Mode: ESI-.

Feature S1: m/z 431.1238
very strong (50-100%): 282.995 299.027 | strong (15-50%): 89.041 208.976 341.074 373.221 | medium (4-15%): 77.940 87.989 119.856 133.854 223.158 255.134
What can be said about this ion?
Likely metal adduct ion. The spectrum may be mixed. RT = 2.8 min

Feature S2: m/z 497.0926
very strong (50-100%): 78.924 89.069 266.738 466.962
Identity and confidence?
Likely inorganic or metal-containing ion. RT = 2.9 min

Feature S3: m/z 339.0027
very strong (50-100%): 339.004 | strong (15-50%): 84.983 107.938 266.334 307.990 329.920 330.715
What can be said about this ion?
Best ion formula, uncertain: C12H8N2O8P-. Much of the strong signal is not assigned to this ion. RT = 2.9 min

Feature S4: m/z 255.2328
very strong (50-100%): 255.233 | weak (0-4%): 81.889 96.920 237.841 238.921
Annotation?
Best ion formula, uncertain: C16H31O2-. RT = 2.9 min

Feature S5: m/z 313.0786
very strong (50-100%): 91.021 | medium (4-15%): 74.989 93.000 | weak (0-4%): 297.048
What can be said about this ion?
Formula candidates: C14H18ClN2O2S- (score 0.13, explains 93%). RT = 2.9 min

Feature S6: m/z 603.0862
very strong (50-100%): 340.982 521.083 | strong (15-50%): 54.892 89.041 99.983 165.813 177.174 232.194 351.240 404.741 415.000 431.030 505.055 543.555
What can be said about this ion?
No annotation. RT = 3.0 min

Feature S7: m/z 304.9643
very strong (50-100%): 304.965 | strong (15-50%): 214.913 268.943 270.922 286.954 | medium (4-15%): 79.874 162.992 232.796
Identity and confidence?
Likely inorganic or metal-containing ion. RT = 3.0 min

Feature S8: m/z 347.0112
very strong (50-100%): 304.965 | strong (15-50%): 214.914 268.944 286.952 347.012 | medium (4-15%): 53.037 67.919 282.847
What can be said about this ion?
Likely inorganic or metal-containing ion. RT = 3.0 min

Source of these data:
Source: Homo sapiens
MS platform: Thermo Scientific Q Exactive Orbitrap
Method: lipidomics negative mode
Material: cerebrospinal fluid
Treatment: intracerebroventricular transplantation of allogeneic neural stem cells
Time: 6 months after transplantation
Clinical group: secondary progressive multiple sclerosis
This injection: time group: FU6
Dataset: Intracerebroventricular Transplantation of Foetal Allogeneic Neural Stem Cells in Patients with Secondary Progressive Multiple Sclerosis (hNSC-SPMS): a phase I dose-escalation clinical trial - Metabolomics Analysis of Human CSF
